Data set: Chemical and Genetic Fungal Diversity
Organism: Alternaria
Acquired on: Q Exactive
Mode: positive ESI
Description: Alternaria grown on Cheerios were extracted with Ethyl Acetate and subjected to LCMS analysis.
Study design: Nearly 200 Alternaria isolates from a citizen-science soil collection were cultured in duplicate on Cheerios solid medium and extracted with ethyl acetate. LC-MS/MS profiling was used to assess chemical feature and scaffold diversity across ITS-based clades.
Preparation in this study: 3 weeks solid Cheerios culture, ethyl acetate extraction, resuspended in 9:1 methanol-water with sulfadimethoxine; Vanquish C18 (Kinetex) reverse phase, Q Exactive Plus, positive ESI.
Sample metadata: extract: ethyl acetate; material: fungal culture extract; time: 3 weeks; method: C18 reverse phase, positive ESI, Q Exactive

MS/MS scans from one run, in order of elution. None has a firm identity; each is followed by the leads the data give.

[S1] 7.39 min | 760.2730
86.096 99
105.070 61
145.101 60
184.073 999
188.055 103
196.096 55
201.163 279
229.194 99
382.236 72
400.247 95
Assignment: Low-mass fragments fit 145.101 C11H13+, 105.070 C8H9+, 86.096 C5H12N+.

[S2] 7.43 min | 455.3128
81.070 150 C6H9+
85.065 584 C5H9O+
99.080 196 C6H11O+
109.101 326 C8H13+
113.059 323 C6H9O2+
137.059 216 C8H9O2+
155.106 144 C9H15O2+
173.096 212 C12H13O+
301.215 201 C20H29O2+ (C9H14O2 lost)
455.313 999 C29H43O4+ precursor
Assignment: Tentative composition C29H43O4+. Confidence 0.79.

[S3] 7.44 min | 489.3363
149.074 654 C5H13N2OS+
211.094 204
211.205 180 C14H27O+
282.242 566 C17H32NO2+
336.002 204
359.271 682 C19H39N2O2S+ (C6H10O3 lost)
392.065 999
448.128 719
449.302 300 C22H45N2O5S+ (C3H4 lost)
471.323 400 C25H47N2O4S+ (H2O lost)
Assignment: Likely formula C25H48N2O5S ([M+H]+, ion C25H49N2O5S+). Confidence 0.97.
